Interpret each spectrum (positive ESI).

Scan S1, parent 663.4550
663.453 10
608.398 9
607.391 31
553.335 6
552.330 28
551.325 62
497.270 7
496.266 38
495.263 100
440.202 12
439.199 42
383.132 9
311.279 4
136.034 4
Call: Ion formula C42H64O4P+; adduct and structure open. A better scan would help confirm this. It comes off at 6.5 min.

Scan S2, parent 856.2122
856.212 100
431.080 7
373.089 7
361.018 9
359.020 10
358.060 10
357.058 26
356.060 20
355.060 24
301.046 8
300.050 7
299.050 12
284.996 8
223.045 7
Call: Best ion formula, uncertain: C42H40NaO18+. The selected precursor is its M+1 isotope peak. It comes off at 7.6 min.

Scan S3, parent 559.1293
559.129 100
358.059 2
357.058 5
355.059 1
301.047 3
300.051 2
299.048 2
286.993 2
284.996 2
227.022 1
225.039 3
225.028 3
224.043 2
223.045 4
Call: Best ion formula, uncertain: C26H25ClN6NaO3S+. A better scan would help confirm this. It comes off at 6.2 min.
Peaks:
224.043 C10H7N3NaO2+
225.039 C9H6N4NaO2+
559.129 C26H25ClN6NaO3S+ (precursor)
Structure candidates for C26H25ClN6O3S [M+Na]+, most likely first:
N#CCCN(C1CCCC1)S(=O)(=O)c1ccc(Nc2ncc3c(n2)-c2ccc(Cl)cc2NC(=O)C3)cc1 (0.08)
[C-]#[N+]CCN(C1CCCC1)S(=O)(=O)c1ccc(Nc2ncc3c(n2)-c2ccc(Cl)cc2NC(=O)C3)cc1 (0.03)
something else (0.89)

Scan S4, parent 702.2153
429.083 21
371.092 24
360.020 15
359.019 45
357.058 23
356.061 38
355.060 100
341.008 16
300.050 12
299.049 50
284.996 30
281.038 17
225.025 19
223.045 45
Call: Tentative formulas, best first: C32H36N3O15+ 0.30. It comes off at 6.9 min.

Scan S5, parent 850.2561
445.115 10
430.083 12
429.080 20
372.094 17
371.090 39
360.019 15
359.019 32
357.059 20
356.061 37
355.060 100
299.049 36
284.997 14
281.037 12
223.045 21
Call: Best ion formula, uncertain: C42H44NO18+. This ion alone may not settle the call. It comes off at 7.5 min.
Peaks:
223.045 C7H11O8+
281.037 C8H11NO10+•
284.997 C6H7NO12+•
360.019 C12H10NO12+
371.090 C23H15O5+
430.083 C13H20NO15+
445.115 C25H19NO7+•

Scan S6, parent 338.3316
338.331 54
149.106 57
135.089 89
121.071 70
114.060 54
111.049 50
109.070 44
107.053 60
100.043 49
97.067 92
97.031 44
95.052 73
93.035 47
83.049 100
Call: Low-mass fragments fit 83.049 C5H7O+. It comes off at 6.8 min.

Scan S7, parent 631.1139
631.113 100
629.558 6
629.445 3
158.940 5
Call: Reads as inorganic or metal-containing ion. It comes off at 8.2 min.

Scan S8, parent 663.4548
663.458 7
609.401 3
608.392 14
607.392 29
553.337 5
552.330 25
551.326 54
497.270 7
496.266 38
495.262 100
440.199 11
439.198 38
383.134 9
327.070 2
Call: Best ion formula, uncertain: C42H64O4P+. This ion alone may not settle the call. It comes off at 6.7 min.

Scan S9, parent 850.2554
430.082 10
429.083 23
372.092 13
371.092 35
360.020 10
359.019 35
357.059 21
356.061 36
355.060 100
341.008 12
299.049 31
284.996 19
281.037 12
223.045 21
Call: Best ion formula, uncertain: C42H44NO18+. This ion alone may not settle the call. It comes off at 7.6 min.
Peaks:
223.045 C7H11O8+
281.037 C8H11NO10+•
284.996 C6H7NO12+•
356.061 C14H14NO10+
371.092 C23H15O5+
429.083 C21H17O10+
430.082 C13H20NO15+

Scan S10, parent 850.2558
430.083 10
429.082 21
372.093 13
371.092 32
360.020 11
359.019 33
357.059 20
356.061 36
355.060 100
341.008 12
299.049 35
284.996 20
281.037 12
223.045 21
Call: Best ion formula, uncertain: C42H44NO18+. This ion alone may not settle the call. It comes off at 7.6 min.
Peaks:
223.045 C7H11O8+
281.037 C8H11NO10+•
284.996 C6H7NO12+•
371.092 C23H15O5+
429.082 C21H17O10+

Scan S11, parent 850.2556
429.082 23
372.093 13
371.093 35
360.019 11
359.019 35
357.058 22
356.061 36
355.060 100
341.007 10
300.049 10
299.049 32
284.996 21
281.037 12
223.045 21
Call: Best ion formula, uncertain: C42H44NO18+. This ion alone may not settle the call. It comes off at 7.6 min.
Peaks:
223.045 C7H11O8+
284.996 C6H7NO12+•
360.019 C12H10NO12+
371.093 C23H15O5+
429.082 C21H17O10+

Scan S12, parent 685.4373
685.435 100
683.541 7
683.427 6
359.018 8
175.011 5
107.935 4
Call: Ion formula C42H63NaO4P+; adduct and structure open. This ion alone may not settle the call. It comes off at 8.2 min.

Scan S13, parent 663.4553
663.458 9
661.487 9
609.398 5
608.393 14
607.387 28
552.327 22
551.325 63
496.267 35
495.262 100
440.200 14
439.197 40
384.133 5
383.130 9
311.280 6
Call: Ion formula C42H64O4P+; adduct and structure open. A better scan would help confirm this. It comes off at 6.5 min.

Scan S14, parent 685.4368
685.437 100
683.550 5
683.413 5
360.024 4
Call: Ion formula C42H63NaO4P+; adduct and structure open. This ion alone may not settle the call. It comes off at 8.2 min.

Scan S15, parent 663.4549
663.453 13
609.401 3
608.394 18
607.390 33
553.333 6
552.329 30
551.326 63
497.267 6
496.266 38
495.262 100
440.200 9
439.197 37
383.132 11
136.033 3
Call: Ion formula C42H64O4P+; adduct and structure open. A better scan would help confirm this. It comes off at 6.6 min.

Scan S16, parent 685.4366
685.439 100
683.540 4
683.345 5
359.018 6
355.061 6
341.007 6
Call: Ion formula C42H63NaO4P+; adduct and structure open. This ion alone may not settle the call. It comes off at 8.0 min.

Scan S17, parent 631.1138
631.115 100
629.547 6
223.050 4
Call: Reads as inorganic or metal-containing ion. A better scan would help confirm this. It comes off at 8.1 min.

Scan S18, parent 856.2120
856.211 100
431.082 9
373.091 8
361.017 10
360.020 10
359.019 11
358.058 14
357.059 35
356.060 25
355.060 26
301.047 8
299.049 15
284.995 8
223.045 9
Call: Best ion formula, uncertain: C42H40NaO18+. The selected precursor is its M+1 isotope peak. It comes off at 7.6 min.

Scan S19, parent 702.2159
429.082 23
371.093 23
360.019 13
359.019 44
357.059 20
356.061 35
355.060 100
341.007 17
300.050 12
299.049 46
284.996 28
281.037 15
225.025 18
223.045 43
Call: Tentative formulas, best first: C33H40N3O10S2+ 0.14. It comes off at 6.9 min.

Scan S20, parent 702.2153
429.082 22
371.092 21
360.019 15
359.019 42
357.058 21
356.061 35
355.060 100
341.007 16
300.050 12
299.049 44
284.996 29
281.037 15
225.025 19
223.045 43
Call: Tentative formulas, best first: C32H36N3O15+ 0.16. It comes off at 6.9 min.

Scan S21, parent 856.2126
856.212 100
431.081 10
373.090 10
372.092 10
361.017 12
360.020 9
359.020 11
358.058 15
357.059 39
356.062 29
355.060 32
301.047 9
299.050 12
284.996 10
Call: Best ion formula, uncertain: C42H40NaO18+. The selected precursor is its M+1 isotope peak. It comes off at 7.6 min.

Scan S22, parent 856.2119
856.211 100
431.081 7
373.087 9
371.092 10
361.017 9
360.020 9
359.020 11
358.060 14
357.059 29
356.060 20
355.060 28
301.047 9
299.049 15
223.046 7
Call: Best ion formula, uncertain: C42H40NaO18+. The selected precursor is its M+1 isotope peak. It comes off at 7.5 min.

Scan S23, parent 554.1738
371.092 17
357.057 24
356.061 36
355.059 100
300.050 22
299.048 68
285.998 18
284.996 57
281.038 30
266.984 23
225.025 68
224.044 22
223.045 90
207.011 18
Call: Best ion formula, uncertain: C26H29ClN7O3S+. This ion alone may not settle the call. It comes off at 6.2 min.
Peaks:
207.011 C10H7O3S+
224.044 C7H7ClN7+
225.025 C10H10ClN2S+
355.059 C17H12ClN4O3+
357.057 C17H14ClN4OS+
371.092 C16H15N6O3S+

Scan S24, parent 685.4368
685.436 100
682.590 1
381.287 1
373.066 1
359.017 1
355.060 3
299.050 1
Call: Best ion formula, uncertain: C42H63NaO4P+. A better scan would help confirm this. It comes off at 6.4 min.

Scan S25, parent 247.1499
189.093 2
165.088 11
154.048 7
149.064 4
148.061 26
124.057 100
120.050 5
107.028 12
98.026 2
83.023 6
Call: No annotation. It comes off at 6.7 min.

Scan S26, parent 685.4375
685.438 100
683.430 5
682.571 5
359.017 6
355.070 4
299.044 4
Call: Ion formula C42H63NaO4P+; adduct and structure open. This ion alone may not settle the call. It comes off at 8.0 min.

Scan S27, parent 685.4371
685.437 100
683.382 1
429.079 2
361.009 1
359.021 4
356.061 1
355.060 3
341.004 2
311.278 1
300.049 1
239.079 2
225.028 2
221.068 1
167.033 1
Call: Ion formula C42H63NaO4P+; adduct and structure open. This ion alone may not settle the call. It comes off at 7.3 min.

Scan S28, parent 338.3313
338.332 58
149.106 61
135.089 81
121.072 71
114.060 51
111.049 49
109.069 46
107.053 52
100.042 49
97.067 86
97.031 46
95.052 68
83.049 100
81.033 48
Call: Low-mass fragments fit 83.049 C5H7O+, 81.033 C5H5O+. It comes off at 6.8 min.

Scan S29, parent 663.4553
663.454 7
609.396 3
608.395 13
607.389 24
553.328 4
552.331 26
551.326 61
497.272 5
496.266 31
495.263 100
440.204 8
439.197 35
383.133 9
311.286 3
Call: Ion formula C42H64O4P+; adduct and structure open. A better scan would help confirm this. It comes off at 6.6 min.

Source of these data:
MS platform: impact HD
Preparation in this study: Cultures in TSB extracted by SPE Oasis HLB 96-well plate, eluted with 100% MeOH, resuspended in 80% MeOH with 1 uM amitriptyline. UPLC Kinetex C18 column, Bruker Maxis Impact Q-TOF, ESI positive mode.
Run type: pooled QC
Title: Human Skin Microbiome Isolates
